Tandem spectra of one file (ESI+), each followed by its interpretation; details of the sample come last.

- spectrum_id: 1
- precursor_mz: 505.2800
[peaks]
167.0699 (7%)
169.0865 (57%) C9H13O3+
170.0856 (4%)
173.0450 (4%) C7H9O5+
253.1446 (100%) C14H21O4+
254.1468 (12%)
255.1498 (5%)
275.1242 (23%)
287.0358 (6%)
289.0519 (10%)
345.1367 (4%)
463.2264 (10%)
464.2417 (4%)
Annotation: Ion formula probably C28H41O8+. (p = 0.61). Elutes at 305 s.

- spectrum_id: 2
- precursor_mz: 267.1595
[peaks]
125.0623 (4%)
167.0708 (6%)
169.0878 (5%)
178.1038 (5%)
179.1077 (12%) C11H15O2+ (loss of C4H8O2)
180.1129 (8%)
193.1230 (31%) C12H17O2+ (loss of C3H6O2)
207.1385 (14%) C13H19O2+ (loss of C2H4O2)
208.1456 (34%) C13H20O2+•
215.0213 (4%)
223.0966 (5%) C12H15O4+ (loss of C3H8)
237.1146 (19%)
238.1185 (18%)
239.1257 (8%)
267.1594 (100%) precursor
Annotation: Ion C15H23O4+, likely [M+H]+ of C15H22O4; structure open. (p = 0.70). Elutes at 311 s.

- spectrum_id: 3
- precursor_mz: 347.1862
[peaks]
139.0745 (7%)
166.1000 (3%)
167.0703 (61%)
168.0748 (6%)
179.1073 (33%) C11H15O2+
180.1149 (100%) C11H16O2+•
181.1227 (68%) C11H17O2+
182.1255 (6%)
235.1347 (5%) C14H19O3+
347.1854 (58%) precursor
Annotation: Ion C20H27O5+, likely [M+H]+ of C20H26O5; structure open. (p = 0.87). Elutes at 316 s.

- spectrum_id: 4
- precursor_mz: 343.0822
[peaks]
105.0345 (5%) C7H5O+
139.0755 (7%)
151.0395 (5%) C8H7O3+
163.0358 (5%)
163.0708 (4%)
167.0716 (14%)
179.0682 (7%)
179.1061 (6%)
180.1145 (19%)
181.1236 (21%)
194.1251 (4%)
197.0842 (9%)
207.0655 (4%) C11H11O4+
254.0568 (9%)
282.0479 (4%)
283.0567 (4%)
297.0754 (100%) C17H13O5+ (loss of CH2O2)
298.0768 (20%)
325.0644 (7%)
343.0854 (7%) precursor
Annotation: Ion formula probably C18H15O7+. (p = 0.79). Elutes at 321 s.

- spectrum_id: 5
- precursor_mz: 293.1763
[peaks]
139.0748 (14%) C8H11O2+
155.0717 (6%)
165.0912 (5%) C10H13O2+
167.0706 (100%)
168.0767 (7%)
193.0501 (14%) C10H9O4+
223.1367 (7%)
247.0956 (5%)
Annotation: Ion formula probably C17H25O4+. (p = 0.51). Elutes at 328 s.

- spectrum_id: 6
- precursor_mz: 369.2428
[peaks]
119.0870 (5%)
139.0767 (15%)
147.1183 (5%)
155.0686 (4%)
159.1149 (5%)
161.1315 (5%)
167.0712 (100%)
168.0737 (14%)
237.1459 (7%)
247.9283 (4%)
327.1945 (5%) C21H27O3+ (loss of C3H6)
367.2128 (10%)
369.2454 (3%) precursor
Annotation: Ion formula probably C24H33O3+. This spectrum alone may not be enough to confirm it. (p = 0.55). Elutes at 328 s.

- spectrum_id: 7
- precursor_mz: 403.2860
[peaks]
107.0857 (5%) C8H11+
121.1033 (7%)
123.1167 (12%) C9H15+
127.0724 (5%)
135.0806 (4%) C9H11O+
135.1162 (4%) C10H15+
139.0735 (5%)
149.1317 (15%)
163.0798 (5%)
167.0716 (63%)
168.0725 (10%)
181.0871 (100%) C10H13O3+
182.0949 (12%) C10H14O3+•
205.1948 (5%) C15H25+
233.0773 (4%)
249.1465 (8%)
263.1665 (8%)
277.1763 (5%)
353.1368 (7%)
401.1906 (4%)
Annotation: Ion formula probably C25H39O4+. (p = 0.79). Elutes at 329 s.
Structure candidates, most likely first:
COC1=C(OC)C(O)C(CC=C(C)CCC=C(C)CC=CC(C)(C)OC)C(C)C1=O as [M+H-H2O]+: 0.11
CC=CC(=CC)CC(C)=CCCC(C)=CCC1C(C)C(=O)C(OC)=C(OC)C1O as [M+H]+: 0.06
none of these: 0.83

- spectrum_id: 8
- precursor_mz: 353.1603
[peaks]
155.0717 (45%)
156.0733 (4%)
165.0930 (3%)
167.0707 (100%)
168.0753 (6%)
193.0886 (3%)
195.1019 (53%) C11H15O3+
196.1045 (8%)
209.0809 (5%) C11H13O4+
223.0966 (53%) C12H15O4+
231.1012 (4%)
254.1468 (3%)
Annotation: Ion formula probably C18H25O7+. (p = 0.61). Elutes at 330 s.

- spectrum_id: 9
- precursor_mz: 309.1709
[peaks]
127.0386 (4%) C6H7O3+
139.0765 (9%) C8H11O2+
155.0714 (6%)
167.0708 (100%)
168.0747 (10%)
195.1026 (66%) C11H15O3+
196.1060 (5%)
223.0965 (15%) C12H15O4+ (loss of C5H10O)
Annotation: Ion C17H25O5+, likely [M+H]+ of C17H24O5; structure open. (p = 0.83). Elutes at 330 s.

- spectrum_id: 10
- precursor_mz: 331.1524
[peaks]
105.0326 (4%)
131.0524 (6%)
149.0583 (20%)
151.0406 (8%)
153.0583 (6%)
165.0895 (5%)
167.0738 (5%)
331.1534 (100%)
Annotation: Ion formula probably C17H24NaO5+. This ion alone may not settle the call. Elutes at 331 s.

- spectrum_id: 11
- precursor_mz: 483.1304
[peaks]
155.0715 (10%)
167.0707 (10%)
302.0428 (38%) C15H10O7+•
303.0473 (7%)
314.0403 (5%)
317.0655 (100%) C16H13O7+
318.0685 (26%)
329.0655 (94%) C17H13O7+
330.0699 (25%)
397.0556 (4%) C20H13O9+ (loss of C5H10O)
483.1295 (16%) precursor
Annotation: Ion C25H23O10+, likely [M+H]+ of C25H22O10; structure open. (p = 0.79). Elutes at 331 s.

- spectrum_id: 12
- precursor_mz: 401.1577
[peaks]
139.0776 (11%)
149.0632 (6%)
167.0706 (100%)
168.0749 (6%)
181.0854 (7%) C10H13O3+
189.0536 (5%) C9H10NaO3+
235.0962 (13%) C13H15O4+
367.2291 (5%)
399.1764 (4%)
399.3124 (4%)
401.1623 (8%) precursor
Annotation: Ion formula probably C20H26NaO7+. (p = 0.81). Elutes at 338 s.

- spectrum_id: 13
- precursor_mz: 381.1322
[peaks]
109.0647 (5%) C7H9O+
139.0758 (11%) C8H11O2+
155.0711 (21%)
167.0707 (100%)
168.0751 (6%)
181.0870 (10%) C10H13O3+
194.1269 (5%)
195.0626 (6%) C8H12NaO4+
195.1024 (25%) C11H15O3+
196.1047 (5%)
207.0642 (11%) C9H12NaO4+
213.0788 (13%)
223.0979 (12%) C12H15O4+
225.0753 (6%) C11H13O5+
235.0595 (9%)
361.1286 (9%)
361.1997 (8%)
Annotation: Ion formula probably C20H22NaO6+. (p = 0.61). Elutes at 341 s.

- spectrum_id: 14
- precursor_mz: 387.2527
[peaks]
123.1148 (7%)
149.1301 (8%)
167.0706 (100%)
168.0786 (6%)
181.0853 (6%) C10H13O3+
203.1789 (6%) C15H23+
223.0658 (6%)
235.1346 (6%) C14H19O3+
301.1062 (7%)
Annotation: Ion formula probably C24H35O4+. (p = 0.81). Elutes at 343 s.

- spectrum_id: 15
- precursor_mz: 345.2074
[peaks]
105.0318 (4%)
137.0589 (3%)
139.0738 (3%)
147.0440 (7%) C9H7O2+
155.0694 (6%)
167.0699 (100%)
168.0722 (7%)
179.1083 (4%)
180.1149 (11%) C11H16O2+•
181.1221 (8%) C11H17O2+
199.0778 (3%)
223.1290 (3%)
235.1342 (4%) C14H19O3+
327.1995 (4%)
345.2059 (3%) precursor
Annotation: Ion formula probably C21H29O4+. (p = 0.81). Elutes at 346 s.

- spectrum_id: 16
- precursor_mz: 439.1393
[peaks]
233.0457 (3%)
271.0607 (57%) C15H11O5+
272.0647 (10%)
283.0604 (15%) C16H11O5+
284.0678 (12%) C16H12O5+•
285.0736 (4%)
289.0710 (16%) C15H13O6+
297.0760 (100%) C17H13O5+
298.0824 (32%) C17H14O5+•
299.0894 (6%)
301.0721 (4%)
309.0750 (3%)
325.0723 (20%) C18H13O6+
326.0777 (4%)
327.0864 (18%) C18H15O6+
328.0922 (4%)
353.0670 (8%) C19H13O7+ (loss of C5H10O)
364.0947 (4%)
365.1059 (4%)
365.1409 (7%) C22H21O5+ (loss of C2H2O3)
383.1131 (43%) C21H19O7+ (loss of C3H4O)
384.1193 (10%)
389.1015 (15%) C23H17O6+ (loss of CH6O2)
390.1053 (7%)
421.1292 (39%) C24H21O7+ (loss of H2O)
422.1361 (15%) C24H22O7+•
423.1331 (3%)
439.1395 (45%) precursor
Annotation: Ion C24H23O8+, likely [M+H]+ of C24H22O8; structure open. (p = 0.73). Elutes at 347 s.

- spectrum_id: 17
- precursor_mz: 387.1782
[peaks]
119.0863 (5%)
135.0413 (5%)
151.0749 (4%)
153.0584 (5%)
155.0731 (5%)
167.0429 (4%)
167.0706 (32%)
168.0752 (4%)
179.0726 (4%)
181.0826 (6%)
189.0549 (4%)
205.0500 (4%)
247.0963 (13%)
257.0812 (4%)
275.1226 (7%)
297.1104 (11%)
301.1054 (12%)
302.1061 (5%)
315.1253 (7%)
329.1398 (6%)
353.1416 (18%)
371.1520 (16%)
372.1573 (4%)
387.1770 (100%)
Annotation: Ion formula probably C20H28NaO6+. Elutes at 347 s.

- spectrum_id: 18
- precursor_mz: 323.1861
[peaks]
127.0389 (4%)
139.0751 (6%) C8H11O2+
155.0712 (11%)
167.0708 (100%)
168.0740 (8%)
181.0868 (6%) C10H13O3+
195.1023 (58%) C11H15O3+
196.1048 (6%)
223.0970 (18%) C12H15O4+
253.1445 (4%) C14H21O4+ (loss of C4H6O)
Annotation: Ion C18H27O5+, likely [M+H]+ of C18H26O5; structure open. (p = 0.87). Elutes at 352 s.

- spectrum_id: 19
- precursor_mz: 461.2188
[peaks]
139.0751 (4%)
155.0711 (26%)
156.0755 (3%)
167.0708 (100%)
168.0743 (10%)
177.0903 (5%)
181.0858 (25%) C10H13O3+
193.0866 (5%) C11H13O3+
195.1023 (3%)
209.0809 (48%) C11H13O4+
210.0865 (5%)
221.0814 (27%) C12H13O4+
221.1176 (15%) C13H17O3+
222.1172 (4%)
239.1293 (10%) C13H19O4+
251.1293 (8%) C14H19O4+
277.1468 (7%)
295.1548 (4%) C16H23O5+
307.1515 (3%)
375.1445 (34%) C20H23O7+ (loss of C5H10O)
376.1505 (11%)
387.1808 (3%)
405.1938 (9%) C22H29O7+ (loss of C3H4O)
461.2132 (4%) precursor
Annotation: Ion C25H33O8+, likely [M+H]+ of C25H32O8; structure open. (p = 0.89). Elutes at 356 s.

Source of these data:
Source given for the study: food metagenome
Acquired on: maXis
Study design: Untargeted LC-MS/MS foodomics survey of many different foods (plants, meats, fish, teas, nuts) extracted with ethanol. Each sample is a different food item, so the design is a catalogue of food types rather than an intervention.
Extract: ethanol
Setting: food
Material: curry plant
Method: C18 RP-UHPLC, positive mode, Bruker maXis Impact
Food type: Curry_plant
Study: GFOP - Food subset - Ion Identity Networking
MassIVE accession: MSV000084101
